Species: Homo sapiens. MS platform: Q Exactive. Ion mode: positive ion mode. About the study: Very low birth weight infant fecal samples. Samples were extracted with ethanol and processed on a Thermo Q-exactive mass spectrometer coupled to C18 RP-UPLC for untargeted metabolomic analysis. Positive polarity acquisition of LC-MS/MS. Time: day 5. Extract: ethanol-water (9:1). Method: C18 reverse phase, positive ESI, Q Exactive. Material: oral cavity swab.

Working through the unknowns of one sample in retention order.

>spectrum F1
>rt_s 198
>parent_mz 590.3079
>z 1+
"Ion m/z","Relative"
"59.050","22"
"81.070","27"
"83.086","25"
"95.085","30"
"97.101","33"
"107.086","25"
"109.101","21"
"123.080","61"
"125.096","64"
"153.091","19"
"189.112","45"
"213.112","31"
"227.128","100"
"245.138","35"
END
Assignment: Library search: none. Tentative formulas, best first: C28H49NO10P+, score 0.18. Low-mass fragments fit 109.101 C8H13+, 107.086 C8H11+, 97.101 C7H13+, 95.085 C7H11+, 83.086 C6H11+, 81.070 C6H9+, 59.050 C3H7O+.

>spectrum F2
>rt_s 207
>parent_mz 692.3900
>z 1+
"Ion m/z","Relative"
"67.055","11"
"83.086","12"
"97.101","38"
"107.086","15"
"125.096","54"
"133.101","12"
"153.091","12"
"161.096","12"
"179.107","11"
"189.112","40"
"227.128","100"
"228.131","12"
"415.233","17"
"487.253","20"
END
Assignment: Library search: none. No formula scored well. Low-mass fragments fit 133.101 C10H13+, 107.086 C8H11+, 97.101 C7H13+, 83.086 C6H11+, 67.055 C5H7+.

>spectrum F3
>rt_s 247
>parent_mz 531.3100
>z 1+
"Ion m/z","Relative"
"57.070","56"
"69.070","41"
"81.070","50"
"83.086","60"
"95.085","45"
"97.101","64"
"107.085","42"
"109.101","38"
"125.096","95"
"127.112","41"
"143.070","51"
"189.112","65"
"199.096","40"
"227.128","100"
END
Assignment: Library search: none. Tentative formulas, best first: C34H43O5+, score 0.13. Low-mass fragments fit 109.101 C8H13+, 107.085 C8H11+, 97.101 C7H13+, 95.085 C7H11+, 83.086 C6H11+, 81.070 C6H9+, 69.070 C5H9+, 57.070 C4H9+.

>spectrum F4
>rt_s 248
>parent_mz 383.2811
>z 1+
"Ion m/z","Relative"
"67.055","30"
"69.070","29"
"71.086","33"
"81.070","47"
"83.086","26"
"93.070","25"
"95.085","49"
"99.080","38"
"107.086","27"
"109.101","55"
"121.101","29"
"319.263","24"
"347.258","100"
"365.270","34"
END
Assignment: Peaks explained: 347.258 C22H35O3+, 109.101 C8H13+, 95.085 C7H11+, 81.070 C6H9+. Best ion formula, uncertain: C22H39O5+. (p = 0.78)

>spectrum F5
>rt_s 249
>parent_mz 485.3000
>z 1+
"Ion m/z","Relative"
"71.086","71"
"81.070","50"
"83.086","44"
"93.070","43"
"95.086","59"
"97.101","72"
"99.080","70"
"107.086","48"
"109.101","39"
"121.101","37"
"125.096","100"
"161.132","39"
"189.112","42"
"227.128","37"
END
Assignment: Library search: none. Tentative formulas, best first: C28H41N2O5+, score 0.21; C26H46O6P+, score 0.17. Low-mass fragments fit 109.101 C8H13+, 107.086 C8H11+, 97.101 C7H13+, 95.086 C7H11+, 93.070 C7H9+, 83.086 C6H11+, 81.070 C6H9+, 71.086 C5H11+.

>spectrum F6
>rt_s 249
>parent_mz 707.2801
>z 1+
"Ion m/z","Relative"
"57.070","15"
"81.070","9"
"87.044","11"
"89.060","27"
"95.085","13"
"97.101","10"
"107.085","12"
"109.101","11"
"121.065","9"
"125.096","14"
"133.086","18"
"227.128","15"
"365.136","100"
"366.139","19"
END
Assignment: Peaks explained: 227.128 C12H19O4+, 109.101 C8H13+, 107.085 C8H11+, 95.085 C7H11+, 87.044 C4H7O2+, 57.070 C4H9+. Best ion formula, uncertain: C40H44NaO10+. (p = 0.59)

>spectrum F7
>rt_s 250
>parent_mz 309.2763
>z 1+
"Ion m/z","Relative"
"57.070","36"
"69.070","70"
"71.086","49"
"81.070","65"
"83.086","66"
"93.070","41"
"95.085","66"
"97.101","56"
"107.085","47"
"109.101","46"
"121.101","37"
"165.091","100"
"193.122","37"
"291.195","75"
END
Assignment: Best ion formula, uncertain: C20H37O2+. Another ion of the same compound would help confirm this. (p = 0.70)

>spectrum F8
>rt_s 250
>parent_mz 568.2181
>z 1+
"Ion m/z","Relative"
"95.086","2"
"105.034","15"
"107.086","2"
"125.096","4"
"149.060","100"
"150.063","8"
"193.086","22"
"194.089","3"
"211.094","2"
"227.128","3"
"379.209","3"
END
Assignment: Fragment formulas: 193.086 C11H13O3+, 149.060 C9H9O2+, 105.034 C7H5O+. C30H34NO10+; most likely C30H30O10 as [M+NH4]+. No structure assigned. (p = 0.89).
Chance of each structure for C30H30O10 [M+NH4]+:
  O=C(OCCOCCOC(=O)c1ccccc1C(=O)OCCOCCOC(=O)c1ccccc1)c1ccccc1 (in silico): 0.18
  other: 0.82

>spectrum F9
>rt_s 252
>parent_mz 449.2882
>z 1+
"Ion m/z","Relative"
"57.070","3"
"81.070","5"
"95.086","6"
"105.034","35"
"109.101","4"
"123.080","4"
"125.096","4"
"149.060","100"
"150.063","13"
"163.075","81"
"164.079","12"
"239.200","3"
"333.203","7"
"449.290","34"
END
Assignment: Assigned ions: 163.075 C10H11O2+, 149.060 C9H9O2+, 105.034 C7H5O+. Best ion formula, uncertain: C24H42NaO6+. (p = 0.56)

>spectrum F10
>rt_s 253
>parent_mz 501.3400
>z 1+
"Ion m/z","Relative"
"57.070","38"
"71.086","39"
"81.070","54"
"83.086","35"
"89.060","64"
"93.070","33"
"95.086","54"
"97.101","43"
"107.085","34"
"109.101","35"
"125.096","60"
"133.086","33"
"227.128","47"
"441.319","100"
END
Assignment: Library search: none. Tentative formulas, best first: C27H49O8+, score 0.33. Precursor loses C2H4O2 to 441.319. Low-mass fragments fit 109.101 C8H13+, 97.101 C7H13+, 95.086 C7H11+, 89.060 C4H9O2+, 83.086 C6H11+, 81.070 C6H9+, 71.086 C5H11+, 57.070 C4H9+.

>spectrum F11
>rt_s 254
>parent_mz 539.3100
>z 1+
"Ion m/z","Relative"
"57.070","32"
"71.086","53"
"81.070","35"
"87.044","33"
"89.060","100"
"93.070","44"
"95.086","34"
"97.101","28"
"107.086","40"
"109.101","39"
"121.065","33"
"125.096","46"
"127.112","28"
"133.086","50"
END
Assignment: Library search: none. No formula scored well. Low-mass fragments fit 109.101 C8H13+, 107.086 C8H11+, 95.086 C7H11+, 93.070 C7H9+, 89.060 C4H9O2+, 87.044 C4H7O2+, 81.070 C6H9+, 71.086 C5H11+.

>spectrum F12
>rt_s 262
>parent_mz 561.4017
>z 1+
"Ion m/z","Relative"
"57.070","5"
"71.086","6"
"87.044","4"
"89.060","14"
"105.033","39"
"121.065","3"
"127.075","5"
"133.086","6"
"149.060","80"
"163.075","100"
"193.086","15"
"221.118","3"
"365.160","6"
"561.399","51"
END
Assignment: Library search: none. Tentative formulas, best first: C30H57O9+, score 0.19. Low-mass fragments fit 89.060 C4H9O2+, 71.086 C5H11+, 57.070 C4H9+.

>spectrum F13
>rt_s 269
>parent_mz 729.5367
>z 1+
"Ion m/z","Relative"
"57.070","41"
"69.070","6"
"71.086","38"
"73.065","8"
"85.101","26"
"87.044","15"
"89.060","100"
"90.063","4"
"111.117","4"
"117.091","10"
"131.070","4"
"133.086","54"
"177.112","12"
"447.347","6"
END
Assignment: Fragments: 133.086 C6H13O3+, 89.060 C4H9O2+, 87.044 C4H7O2+, 85.101 C6H13+, 71.086 C5H11+, 57.070 C4H9+. Best ion formula, uncertain: C37H77O13+. (p = 0.52).
Chance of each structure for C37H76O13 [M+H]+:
  CCCCCCCCCCCCCOCCOCCOCCOCCOCCOCCOCCOCCOCCOCCOCCOCCO: 0.26
  CCCCCCC(CCCCC)COCCOCCOCCOCCOCCOCCOCCOCCOCCOCCOCCOCCO: 0.03
  other: 0.71

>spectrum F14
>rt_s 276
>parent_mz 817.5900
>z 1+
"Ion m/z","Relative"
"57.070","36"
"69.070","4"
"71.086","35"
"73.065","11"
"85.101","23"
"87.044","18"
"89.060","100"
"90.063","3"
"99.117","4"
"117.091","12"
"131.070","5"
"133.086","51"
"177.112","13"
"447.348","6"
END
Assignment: Fragments: 133.086 C6H13O3+, 89.060 C4H9O2+, 87.044 C4H7O2+, 85.101 C6H13+, 71.086 C5H11+, 57.070 C4H9+. C41H85O15+; most likely C41H84O15 as [M+H]+. No structure assigned. Likely class: Organooxygen compounds. (p = 0.80).
Chance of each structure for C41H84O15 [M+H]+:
  CCCCCCCCCCCCCOCCOCCOCCOCCOCCOCCOCCOCCOCCOCCOCCOCCOCCOCCO: 0.30
  CC(C)CCCCCCCCCCOCCOCCOCCOCCOCCOCCOCCOCCOCCOCCOCCOCCOCCOCCO: 0.05
  other: 0.65

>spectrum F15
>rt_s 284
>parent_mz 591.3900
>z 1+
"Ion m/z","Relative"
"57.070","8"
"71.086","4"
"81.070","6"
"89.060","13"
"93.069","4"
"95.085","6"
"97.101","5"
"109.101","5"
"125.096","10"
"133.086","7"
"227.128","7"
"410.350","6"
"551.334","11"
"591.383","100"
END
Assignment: Best ion formula, uncertain: C29H60KO9+. Another ion of the same compound would help confirm this. (p = 0.64)
